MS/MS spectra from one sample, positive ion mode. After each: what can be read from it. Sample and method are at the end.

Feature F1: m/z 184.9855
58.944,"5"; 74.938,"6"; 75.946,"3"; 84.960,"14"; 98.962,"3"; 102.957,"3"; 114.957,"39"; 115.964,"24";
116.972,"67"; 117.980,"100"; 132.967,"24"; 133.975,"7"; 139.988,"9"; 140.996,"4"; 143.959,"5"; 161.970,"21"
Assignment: Reads as inorganic or metal-containing ion. Estimated probability 0.80. Eluted at 246 s.

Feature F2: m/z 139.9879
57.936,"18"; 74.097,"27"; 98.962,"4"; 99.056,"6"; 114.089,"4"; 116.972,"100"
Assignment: Reads as inorganic or metal-containing ion. This scan alone may not settle the call. Estimated probability 0.78. Eluted at 247 s.

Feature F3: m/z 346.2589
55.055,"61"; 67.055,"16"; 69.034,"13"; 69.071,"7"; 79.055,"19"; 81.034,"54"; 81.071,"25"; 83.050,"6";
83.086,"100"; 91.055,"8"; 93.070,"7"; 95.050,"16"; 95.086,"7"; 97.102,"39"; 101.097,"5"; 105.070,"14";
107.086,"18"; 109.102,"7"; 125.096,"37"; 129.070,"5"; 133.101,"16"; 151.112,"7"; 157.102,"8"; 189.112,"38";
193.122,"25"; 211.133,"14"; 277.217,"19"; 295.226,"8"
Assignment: C18H36NO5+; most likely C18H32O5 as [M+NH4]+. No structure assigned. Estimated probability 0.85. Eluted at 248 s.
Peak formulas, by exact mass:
  189.112 = C9H17O4+ (loss of C9H19NO)
  157.102 = C12H13+ (loss of C6H23NO5)
  151.112 = C10H15O+ (loss of C8H21NO4)
  133.101 = C10H13+
  129.070 = C10H9+
  125.096 = C8H13O+
  109.102 = C8H13+
  107.086 = C8H11+
  105.070 = C8H9+
  101.097 = C6H13O+
  97.102 = C7H13+
  95.086 = C7H11+
  95.050 = C6H7O+
  93.070 = C7H9+
  91.055 = C7H7+
  83.086 = C6H11+
  83.050 = C5H7O+
  81.071 = C6H9+
  81.034 = C5H5O+
  79.055 = C6H7+
  69.071 = C5H9+
  69.034 = C4H5O+
  67.055 = C5H7+
  55.055 = C4H7+

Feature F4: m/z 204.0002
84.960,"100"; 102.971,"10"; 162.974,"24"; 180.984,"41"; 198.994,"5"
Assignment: Reads as inorganic or metal-containing ion. Estimated probability 0.80. Eluted at 248 s.

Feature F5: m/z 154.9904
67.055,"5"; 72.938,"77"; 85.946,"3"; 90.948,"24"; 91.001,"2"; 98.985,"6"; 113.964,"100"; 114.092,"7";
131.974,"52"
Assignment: Reads as inorganic or metal-containing ion. Estimated probability 0.80. Eluted at 249 s.

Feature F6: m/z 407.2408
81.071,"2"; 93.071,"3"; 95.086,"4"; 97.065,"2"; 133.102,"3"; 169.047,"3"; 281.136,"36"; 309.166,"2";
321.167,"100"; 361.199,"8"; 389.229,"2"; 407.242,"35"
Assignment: Tentative composition C21H36NaO6+. Estimated probability 0.50. Eluted at 249 s.
Peak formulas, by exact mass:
  407.242 = C21H36NaO6+ precursor
  361.199 = C19H30NaO5+ (loss of C2H6O)
  321.167 = C16H26NaO5+ (loss of C5H10O)
  281.136 = C13H22NaO5+ (loss of C8H14O)

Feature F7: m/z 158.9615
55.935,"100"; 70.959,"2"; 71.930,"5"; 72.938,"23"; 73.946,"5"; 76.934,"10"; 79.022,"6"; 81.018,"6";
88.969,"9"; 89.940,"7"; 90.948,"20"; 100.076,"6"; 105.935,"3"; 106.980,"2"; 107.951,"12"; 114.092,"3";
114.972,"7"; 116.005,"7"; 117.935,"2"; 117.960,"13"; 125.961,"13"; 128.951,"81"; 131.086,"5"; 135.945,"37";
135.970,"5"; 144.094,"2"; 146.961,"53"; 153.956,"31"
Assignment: Reads as inorganic or metal-containing ion. Estimated probability 0.80. Eluted at 249 s.

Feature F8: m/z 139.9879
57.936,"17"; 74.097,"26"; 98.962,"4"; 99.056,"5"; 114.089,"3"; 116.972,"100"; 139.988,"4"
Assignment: Reads as inorganic or metal-containing ion. This scan alone may not settle the call. Estimated probability 0.78. Eluted at 249 s.

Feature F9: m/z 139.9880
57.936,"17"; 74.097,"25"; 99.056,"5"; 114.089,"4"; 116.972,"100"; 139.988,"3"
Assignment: Reads as inorganic or metal-containing ion. This scan alone may not settle the call. Estimated probability 0.78. Eluted at 252 s.

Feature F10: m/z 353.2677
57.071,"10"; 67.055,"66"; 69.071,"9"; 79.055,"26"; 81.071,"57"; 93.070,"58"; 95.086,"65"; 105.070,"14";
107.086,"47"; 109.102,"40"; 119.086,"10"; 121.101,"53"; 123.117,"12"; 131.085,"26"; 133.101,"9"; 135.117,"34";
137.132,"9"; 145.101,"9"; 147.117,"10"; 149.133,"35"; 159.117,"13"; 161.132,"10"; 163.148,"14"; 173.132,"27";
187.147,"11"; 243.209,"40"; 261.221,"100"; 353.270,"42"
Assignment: A weak lead: MG 18:3, C21H36O4, [M+H]+. Estimated probability 0.51. Eluted at 255 s.
Peak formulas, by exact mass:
  353.270 = C21H37O4+ precursor
  261.221 = C18H29O+ (loss of C3H8O3)
  173.132 = C13H17+ (loss of C8H20O4)
  163.148 = C12H19+ (loss of C9H18O4)
  159.117 = C12H15+ (loss of C9H22O4)
  149.133 = C11H17+
  147.117 = C11H15+
  145.101 = C11H13+
  137.132 = C10H17+
  135.117 = C10H15+
  133.101 = C10H13+
  131.085 = C10H11+
  123.117 = C9H15+
  121.101 = C9H13+
  119.086 = C9H11+
  109.102 = C8H13+
  107.086 = C8H11+
  105.070 = C8H9+
  95.086 = C7H11+
  93.070 = C7H9+
  81.071 = C6H9+
  79.055 = C6H7+
  69.071 = C5H9+
  67.055 = C5H7+
  57.071 = C4H9+

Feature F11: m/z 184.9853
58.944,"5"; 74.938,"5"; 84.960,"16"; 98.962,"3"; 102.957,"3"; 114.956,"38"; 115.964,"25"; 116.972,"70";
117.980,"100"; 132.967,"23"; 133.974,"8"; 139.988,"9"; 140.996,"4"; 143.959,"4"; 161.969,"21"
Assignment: Reads as inorganic or metal-containing ion. Estimated probability 0.80. Eluted at 255 s.

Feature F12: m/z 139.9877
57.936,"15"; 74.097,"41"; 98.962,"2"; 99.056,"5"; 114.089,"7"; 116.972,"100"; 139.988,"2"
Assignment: Reads as inorganic or metal-containing ion. This scan alone may not settle the call. Estimated probability 0.78. Eluted at 258 s.

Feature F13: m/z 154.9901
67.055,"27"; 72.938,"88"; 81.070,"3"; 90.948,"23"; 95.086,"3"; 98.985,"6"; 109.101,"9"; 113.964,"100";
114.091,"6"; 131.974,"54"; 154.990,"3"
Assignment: Reads as inorganic or metal-containing ion. Estimated probability 0.80. Eluted at 259 s.

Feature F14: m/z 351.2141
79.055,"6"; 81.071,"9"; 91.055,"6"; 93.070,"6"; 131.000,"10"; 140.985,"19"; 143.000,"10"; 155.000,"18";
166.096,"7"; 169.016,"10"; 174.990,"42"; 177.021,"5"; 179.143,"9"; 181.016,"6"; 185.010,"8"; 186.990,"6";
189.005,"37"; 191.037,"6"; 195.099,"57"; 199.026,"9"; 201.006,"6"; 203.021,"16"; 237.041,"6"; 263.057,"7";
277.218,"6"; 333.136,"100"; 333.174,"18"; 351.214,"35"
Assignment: Tentative composition C18H32NaO5+. This scan alone may not settle the call. Much of the strong signal is not assigned to this ion. Eluted at 260 s.

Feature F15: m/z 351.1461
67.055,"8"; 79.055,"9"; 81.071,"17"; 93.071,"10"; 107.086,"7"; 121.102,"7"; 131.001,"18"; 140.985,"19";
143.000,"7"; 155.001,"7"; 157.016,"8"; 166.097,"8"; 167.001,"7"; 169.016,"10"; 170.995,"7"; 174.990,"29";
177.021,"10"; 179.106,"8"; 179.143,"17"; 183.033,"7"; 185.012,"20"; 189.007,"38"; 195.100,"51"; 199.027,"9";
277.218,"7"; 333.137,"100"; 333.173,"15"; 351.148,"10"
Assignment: Mass differences fit H2O to 333.137. Fragments with one fitting formula: 121.102 C9H13+, 107.086 C8H11+, 93.071 C7H9+, 81.071 C6H9+, 79.055 C6H7+, 67.055 C5H7+. Ranked ion formulas (unconfirmed): C14H24N4NaO3S+ (score 0.09, explains 87%). Eluted at 260 s.

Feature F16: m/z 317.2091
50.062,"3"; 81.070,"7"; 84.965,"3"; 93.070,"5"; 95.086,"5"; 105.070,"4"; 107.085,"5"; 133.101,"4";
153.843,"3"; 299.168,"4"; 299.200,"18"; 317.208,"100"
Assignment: Tentative composition C18H30NaO3+. Estimated probability 0.79. Eluted at 261 s.
Peak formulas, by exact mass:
  317.208 = C18H30NaO3+ precursor
  299.200 = C18H28NaO2+ (loss of H2O)
  133.101 = C10H13+ (loss of C8H17NaO3)
  107.085 = C8H11+
  105.070 = C8H9+
  95.086 = C7H11+
  93.070 = C7H9+
  81.070 = C6H9+

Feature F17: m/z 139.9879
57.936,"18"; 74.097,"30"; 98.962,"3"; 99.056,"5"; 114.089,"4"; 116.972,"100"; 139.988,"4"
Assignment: Reads as inorganic or metal-containing ion. This scan alone may not settle the call. Estimated probability 0.78. Eluted at 261 s.

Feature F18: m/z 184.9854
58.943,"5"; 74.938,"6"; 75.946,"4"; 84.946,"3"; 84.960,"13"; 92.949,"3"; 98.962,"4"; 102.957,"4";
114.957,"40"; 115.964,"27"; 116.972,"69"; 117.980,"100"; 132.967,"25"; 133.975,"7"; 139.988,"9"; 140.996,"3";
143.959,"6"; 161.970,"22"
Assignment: Reads as inorganic or metal-containing ion. Estimated probability 0.80. Eluted at 261 s.

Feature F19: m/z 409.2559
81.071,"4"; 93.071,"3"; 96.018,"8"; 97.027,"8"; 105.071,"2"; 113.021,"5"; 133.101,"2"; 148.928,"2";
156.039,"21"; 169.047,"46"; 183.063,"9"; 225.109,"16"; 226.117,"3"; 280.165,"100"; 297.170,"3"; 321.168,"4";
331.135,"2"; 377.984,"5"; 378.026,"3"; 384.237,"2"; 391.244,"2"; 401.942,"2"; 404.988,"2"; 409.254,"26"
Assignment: Tentative composition C21H38NaO6+. Estimated probability 0.60. Eluted at 261 s.
Peak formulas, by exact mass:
  409.254 = C21H38NaO6+ precursor
  183.063 = C7H12NaO4+
  169.047 = C6H10NaO4+
  113.021 = C3H6NaO3+
  97.027 = C3H6NaO2+
  81.071 = C6H9+

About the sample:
Organism or sample type: Solanum melongena
Instrument: Q Exactive
Material: leaves
Method: Q Exactive, reverse phase C18, ESI positive
Extract: ethyl acetate (100%)
Study: sdiv ecometabolomics toydataset
Repository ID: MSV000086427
